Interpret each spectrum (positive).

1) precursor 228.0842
82.066 : 0.038 <C5H8N+>
83.049 : 0.045 <C5H7O+>
84.045 : 0.042 <C4H6NO+>
84.081 : 0.035 <C5H10N+>
98.060 : 0.040 <C5H8NO+>
102.055 : 0.045 <C4H8NO2+>
110.060 : 0.056 <C6H8NO+>
111.044 : 0.041 <C6H7O2+>
122.096 : 0.038
124.075 : 0.079 <C7H10NO+>
125.060 : 0.043 <C7H9O2+>
125.071 : 0.055
126.055 : 0.049 <C6H8NO2+>
128.070 : 0.083 <C6H10NO2+>
136.075 : 0.055 <C8H10NO+ (loss of H5NaO4)>
138.055 : 0.035 <C7H8NO2+ (loss of CH7NaO3)>
138.091 : 0.059
140.070 : 0.054 <C7H10NO2+ (loss of CH5NaO3)>
142.086 : 0.090 <C7H12NO2+ (loss of CH3NaO3)>
150.091 : 0.065
154.050 : 0.065 <C7H8NO3+ (loss of CH7NaO2)>
156.102 : 0.065
164.070 : 0.075
164.107 : 0.075
166.085 : 0.050
168.065 : 0.073
168.101 : 0.064
168.138 : 0.051
182.080 : 0.084
182.117 : 0.147
192.065 : 0.053
196.058 : 0.073 <C7H11NNaO4+ (loss of CH4O)>
210.075 : 0.234 <C8H13NNaO4+ (loss of H2O)>
210.112 : 0.141
210.148 : 0.174
228.084 : 1.000 <precursor>
ID: Likely formula C8H15NO5 ([M+Na]+, ion C8H15NNaO5+). Eluted at 0.9 min.

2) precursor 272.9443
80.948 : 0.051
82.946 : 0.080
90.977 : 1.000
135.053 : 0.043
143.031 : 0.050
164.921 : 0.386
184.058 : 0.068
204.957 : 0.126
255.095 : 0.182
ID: Reads as inorganic or metal-containing ion. Eluted at 0.6 min.

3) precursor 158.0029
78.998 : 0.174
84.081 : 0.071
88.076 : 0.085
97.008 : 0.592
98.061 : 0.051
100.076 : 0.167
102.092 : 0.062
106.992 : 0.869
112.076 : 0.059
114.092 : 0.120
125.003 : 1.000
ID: No confident formula. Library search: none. Eluted at 0.6 min.

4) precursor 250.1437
84.045 : 0.017 <C4H6NO+>
85.029 : 0.010 <C4H5O2+>
86.061 : 0.010 <C4H8NO+>
98.060 : 0.016 <C5H8NO+>
99.045 : 0.012 <C5H7O2+>
111.045 : 0.025 <C6H7O2+>
112.076 : 0.012 <C6H10NO+>
113.060 : 0.011 <C6H9O2+>
124.076 : 0.018 <C7H10NO+>
126.055 : 0.021 <C6H8NO2+>
128.071 : 0.014 <C6H10NO2+>
140.071 : 0.021 <C7H10NO2+>
146.096 : 0.011 <C10H12N+>
151.076 : 0.011 <C9H11O2+ (loss of C5H9NO)>
154.086 : 0.011 <C8H12NO2+ (loss of C6H8O)>
158.096 : 0.018 <C11H12N+ (loss of C3H8O3)>
160.113 : 0.012 <C11H14N+ (loss of C3H6O3)>
162.091 : 0.011 <C10H12NO+ (loss of C4H8O2)>
176.071 : 0.013 <C10H10NO2+ (loss of C4H10O)>
176.107 : 0.010 <C11H14NO+ (loss of C3H6O2)>
186.092 : 0.018 <C12H12NO+ (loss of C2H8O2)>
188.107 : 0.021 <C12H14NO+ (loss of C2H6O2)>
190.087 : 0.017 <C11H12NO2+ (loss of C3H8O)>
190.123 : 0.013 <C12H16NO+ (loss of C2H4O2)>
192.101 : 0.011
204.102 : 0.071 <C12H14NO2+ (loss of C2H6O)>
204.139 : 0.014 <C13H18NO+ (loss of CH2O2)>
206.117 : 0.035
214.088 : 0.010
214.106 : 0.010
218.102 : 0.020
222.113 : 0.013 <C12H16NO3+ (loss of C2H4)>
227.035 : 0.015
232.097 : 0.149
232.134 : 0.042 <C14H18NO2+ (loss of H2O)>
250.144 : 1.000 <precursor>
ID: Composition C14H20NO3+; not identified further. Eluted at 1.0 min.

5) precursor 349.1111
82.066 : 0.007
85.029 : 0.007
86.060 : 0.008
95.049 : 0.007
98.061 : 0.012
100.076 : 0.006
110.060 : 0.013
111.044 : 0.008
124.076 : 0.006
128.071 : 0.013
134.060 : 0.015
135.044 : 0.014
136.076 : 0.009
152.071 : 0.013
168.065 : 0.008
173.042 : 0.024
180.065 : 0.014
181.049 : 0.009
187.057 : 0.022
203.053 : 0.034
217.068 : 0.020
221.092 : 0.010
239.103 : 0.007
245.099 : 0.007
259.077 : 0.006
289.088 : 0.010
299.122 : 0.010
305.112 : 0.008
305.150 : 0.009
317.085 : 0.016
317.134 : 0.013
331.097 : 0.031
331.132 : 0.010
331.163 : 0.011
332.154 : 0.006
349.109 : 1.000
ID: Neutral losses: CH4O to 317.085, C6H10O4 to 203.053. Fragments with one fitting formula: 152.071 C8H10NO2+, 136.076 C8H10NO+, 128.071 C6H10NO2+, 111.044 C6H7O2+, 110.060 C6H8NO+, 100.076 C5H10NO+, 98.061 C5H8NO+, 95.049 C6H7O+, 86.060 C4H8NO+, 85.029 C4H5O2+, 82.066 C5H8N+. Commonly read as 136.076 (tyrosine immonium), though other structures fit. No confident formula. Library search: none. Eluted at 0.8 min.

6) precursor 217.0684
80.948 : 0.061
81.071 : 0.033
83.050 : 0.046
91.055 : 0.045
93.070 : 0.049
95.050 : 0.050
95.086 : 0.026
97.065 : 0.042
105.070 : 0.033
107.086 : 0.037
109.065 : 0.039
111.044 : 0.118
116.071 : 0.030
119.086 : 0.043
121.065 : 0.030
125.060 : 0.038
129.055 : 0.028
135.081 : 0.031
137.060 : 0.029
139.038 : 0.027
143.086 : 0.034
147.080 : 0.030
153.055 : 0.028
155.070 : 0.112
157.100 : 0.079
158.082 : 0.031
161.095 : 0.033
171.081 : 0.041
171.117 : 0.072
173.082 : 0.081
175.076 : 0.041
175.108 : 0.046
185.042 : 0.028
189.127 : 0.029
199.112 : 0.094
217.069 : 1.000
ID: Ion formula probably C7H14NaO6+. A better scan would help confirm this. Eluted at 0.9 min.

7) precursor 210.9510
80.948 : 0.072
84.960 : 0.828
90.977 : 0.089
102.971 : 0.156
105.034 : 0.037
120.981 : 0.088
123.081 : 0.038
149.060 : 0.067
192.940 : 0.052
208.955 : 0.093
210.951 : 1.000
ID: Reads as inorganic or metal-containing ion. Eluted at 0.6 min.

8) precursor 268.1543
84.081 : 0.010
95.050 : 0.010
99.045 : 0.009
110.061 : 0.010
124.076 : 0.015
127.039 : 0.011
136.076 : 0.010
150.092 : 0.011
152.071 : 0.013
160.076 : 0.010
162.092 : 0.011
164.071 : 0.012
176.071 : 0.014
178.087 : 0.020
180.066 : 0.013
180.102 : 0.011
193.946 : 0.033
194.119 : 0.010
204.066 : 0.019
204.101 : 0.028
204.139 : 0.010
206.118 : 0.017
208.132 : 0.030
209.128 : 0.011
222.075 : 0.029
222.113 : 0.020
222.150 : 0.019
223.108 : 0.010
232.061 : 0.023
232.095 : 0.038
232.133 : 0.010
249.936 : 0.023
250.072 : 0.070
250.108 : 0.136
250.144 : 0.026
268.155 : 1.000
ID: Composition C14H22NO4+; not identified further. This ion alone may not settle the call. Eluted at 1.0 min.

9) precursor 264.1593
83.050 : 0.012 <C5H7O+>
84.045 : 0.011 <C4H6NO+>
85.029 : 0.009 <C4H5O2+>
87.045 : 0.013 <C4H7O2+>
95.050 : 0.009 <C6H7O+>
98.060 : 0.014 <C5H8NO+>
110.060 : 0.013 <C6H8NO+>
111.044 : 0.013 <C6H7O2+>
118.123 : 0.019 <C6H16NO+>
128.070 : 0.009 <C6H10NO2+>
134.096 : 0.008 <C9H12N+>
137.024 : 0.008 <C7H5O3+>
144.066 : 0.189 <C6H10NO3+>
155.034 : 0.020
160.112 : 0.011 <C11H14N+>
162.091 : 0.008 <C10H12NO+>
169.050 : 0.012
174.128 : 0.009 <C12H16N+ (loss of C3H6O3)>
176.070 : 0.009 <C10H10NO2+ (loss of C5H12O)>
190.071 : 0.021
190.086 : 0.009 <C11H12NO2+ (loss of C4H10O)>
200.107 : 0.013 <C13H14NO+ (loss of C2H8O2)>
202.123 : 0.012 <C13H16NO+ (loss of C2H6O2)>
204.103 : 0.014 <C12H14NO2+ (loss of C3H8O)>
218.082 : 0.014
218.117 : 0.030
220.134 : 0.016 <C13H18NO2+ (loss of C2H4O)>
228.102 : 0.011
236.092 : 0.011
236.128 : 0.010 <C13H18NO3+ (loss of C2H4)>
246.077 : 0.012
246.112 : 0.060
246.150 : 0.013 <C15H20NO2+ (loss of H2O)>
247.112 : 0.008
264.159 : 1.000 <precursor>
ID: Ion formula probably C15H22NO3+. Eluted at 1.0 min.

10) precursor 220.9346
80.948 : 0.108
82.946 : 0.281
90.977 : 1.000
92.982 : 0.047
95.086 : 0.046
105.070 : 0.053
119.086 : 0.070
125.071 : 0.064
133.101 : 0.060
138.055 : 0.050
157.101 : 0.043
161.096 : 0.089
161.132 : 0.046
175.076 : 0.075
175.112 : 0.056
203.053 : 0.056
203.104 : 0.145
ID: Reads as inorganic or metal-containing ion. A better scan would help confirm this. Eluted at 0.6 min.

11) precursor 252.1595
85.029 : 0.008 <C4H5O2+>
97.029 : 0.011 <C5H5O2+>
99.045 : 0.011 <C5H7O2+>
101.060 : 0.008 <C5H9O2+>
113.024 : 0.014 <C5H5O3+>
127.039 : 0.021 <C6H7O3+>
134.096 : 0.008 <C9H12N+>
136.062 : 0.012
148.076 : 0.010 <C9H10NO+>
152.071 : 0.012 <C8H10NO2+>
162.055 : 0.009
162.077 : 0.009
162.092 : 0.018 <C10H12NO+ (loss of C4H10O2)>
166.087 : 0.011 <C9H12NO2+ (loss of C5H10O)>
176.107 : 0.017 <C11H14NO+ (loss of C3H8O2)>
177.115 : 0.045
178.087 : 0.011 <C10H12NO2+ (loss of C4H10O)>
180.102 : 0.022 <C10H14NO2+ (loss of C4H8O)>
188.107 : 0.009 <C12H14NO+ (loss of C2H8O2)>
190.086 : 0.018 <C11H12NO2+ (loss of C3H10O)>
190.123 : 0.010 <C12H16NO+ (loss of C2H6O2)>
192.103 : 0.011 <C11H14NO2+ (loss of C3H8O)>
192.138 : 0.038 <C12H18NO+ (loss of C2H4O2)>
193.098 : 0.012
199.060 : 0.008
206.082 : 0.017
206.117 : 0.029
206.155 : 0.010 <C13H20NO+ (loss of CH2O2)>
208.097 : 0.015 <C11H14NO3+ (loss of C3H8)>
208.134 : 0.013 <C12H18NO2+ (loss of C2H4O)>
216.103 : 0.009
234.077 : 0.061
234.113 : 0.110
234.148 : 0.019
235.108 : 0.010
252.160 : 1.000 <precursor>
ID: Ion formula probably C14H22NO3+. A better scan would help confirm this. Eluted at 0.8 min.

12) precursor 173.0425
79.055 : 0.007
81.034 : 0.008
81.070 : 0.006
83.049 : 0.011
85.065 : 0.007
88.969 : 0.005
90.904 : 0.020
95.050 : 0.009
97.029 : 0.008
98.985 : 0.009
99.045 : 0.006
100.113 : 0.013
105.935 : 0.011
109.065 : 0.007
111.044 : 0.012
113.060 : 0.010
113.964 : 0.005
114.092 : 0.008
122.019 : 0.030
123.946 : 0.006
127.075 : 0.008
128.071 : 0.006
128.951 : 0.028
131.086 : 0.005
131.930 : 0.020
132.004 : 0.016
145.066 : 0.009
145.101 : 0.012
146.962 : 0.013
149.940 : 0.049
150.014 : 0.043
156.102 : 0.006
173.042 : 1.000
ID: No confident formula. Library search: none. Eluted at 0.7 min.

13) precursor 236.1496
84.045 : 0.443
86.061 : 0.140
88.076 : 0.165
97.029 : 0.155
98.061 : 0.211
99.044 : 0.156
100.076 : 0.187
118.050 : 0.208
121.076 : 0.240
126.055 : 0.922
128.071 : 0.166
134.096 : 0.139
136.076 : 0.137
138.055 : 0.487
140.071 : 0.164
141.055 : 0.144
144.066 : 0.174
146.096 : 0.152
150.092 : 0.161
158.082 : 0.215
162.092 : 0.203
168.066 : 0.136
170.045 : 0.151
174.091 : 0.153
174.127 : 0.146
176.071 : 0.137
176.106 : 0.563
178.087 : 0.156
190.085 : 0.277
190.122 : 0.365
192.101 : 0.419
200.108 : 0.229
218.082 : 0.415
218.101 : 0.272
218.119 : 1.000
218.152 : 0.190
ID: Fragments with one fitting formula: 121.076 C7H9N2+, 118.050 C4H8NO3+, 100.076 C5H10NO+, 88.076 C4H10NO+, 86.061 C4H8NO+. No confident formula. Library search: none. Eluted at 0.7 min.

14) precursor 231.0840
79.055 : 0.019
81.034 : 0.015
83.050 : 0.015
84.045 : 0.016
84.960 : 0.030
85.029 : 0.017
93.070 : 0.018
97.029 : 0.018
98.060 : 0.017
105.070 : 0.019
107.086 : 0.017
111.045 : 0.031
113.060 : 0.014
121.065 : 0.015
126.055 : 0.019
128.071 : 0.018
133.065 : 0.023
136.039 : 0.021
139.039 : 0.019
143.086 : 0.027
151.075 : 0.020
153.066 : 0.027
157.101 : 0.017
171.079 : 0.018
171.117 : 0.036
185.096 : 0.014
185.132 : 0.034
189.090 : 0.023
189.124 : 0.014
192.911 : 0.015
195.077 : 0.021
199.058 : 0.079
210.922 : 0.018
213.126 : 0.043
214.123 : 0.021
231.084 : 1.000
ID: Ion formula probably C8H16NaO6+. A better scan would help confirm this. Eluted at 0.9 min.

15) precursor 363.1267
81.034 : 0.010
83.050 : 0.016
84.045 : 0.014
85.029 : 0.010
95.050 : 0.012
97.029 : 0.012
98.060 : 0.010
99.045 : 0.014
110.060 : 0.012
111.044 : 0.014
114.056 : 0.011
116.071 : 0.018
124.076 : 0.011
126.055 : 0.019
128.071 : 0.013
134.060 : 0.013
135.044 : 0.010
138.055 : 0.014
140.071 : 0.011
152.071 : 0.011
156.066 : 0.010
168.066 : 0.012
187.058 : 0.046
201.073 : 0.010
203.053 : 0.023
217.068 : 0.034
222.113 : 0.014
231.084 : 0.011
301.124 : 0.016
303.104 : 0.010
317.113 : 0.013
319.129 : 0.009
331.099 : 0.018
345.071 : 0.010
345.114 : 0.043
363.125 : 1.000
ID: Neutral losses: C6H10O4 to 217.068. Fragments with one fitting formula: 168.066 C8H10NO3+, 156.066 C7H10NO3+, 152.071 C8H10NO2+, 140.071 C7H10NO2+, 138.055 C7H8NO2+, 128.071 C6H10NO2+, 126.055 C6H8NO2+, 124.076 C7H10NO+, 116.071 C5H10NO2+, 114.056 C5H8NO2+, 111.044 C6H7O2+, 110.060 C6H8NO+, 99.045 C5H7O2+, 98.060 C5H8NO+, 97.029 C5H5O2+, 95.050 C6H7O+, 85.029 C4H5O2+, 84.045 C4H6NO+, 83.050 C5H7O+, 81.034 C5H5O+. Commonly read as 84.045 (glutamate or glutamine fragment), though other structures fit. No confident formula. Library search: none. Eluted at 0.8 min.

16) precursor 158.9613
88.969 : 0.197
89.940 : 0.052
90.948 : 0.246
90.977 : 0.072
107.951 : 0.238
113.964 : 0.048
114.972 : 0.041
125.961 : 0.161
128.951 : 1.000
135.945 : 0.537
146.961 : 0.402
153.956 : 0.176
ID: Reads as inorganic or metal-containing ion. Eluted at 0.5 min.

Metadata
Source given for the study: environmental samples
MS platform: Q Exactive
Preparation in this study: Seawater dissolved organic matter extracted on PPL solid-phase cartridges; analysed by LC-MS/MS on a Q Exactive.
Extract: PPL solid phase extraction
Material: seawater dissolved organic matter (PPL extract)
Setting: coastal survey (SMART)
Data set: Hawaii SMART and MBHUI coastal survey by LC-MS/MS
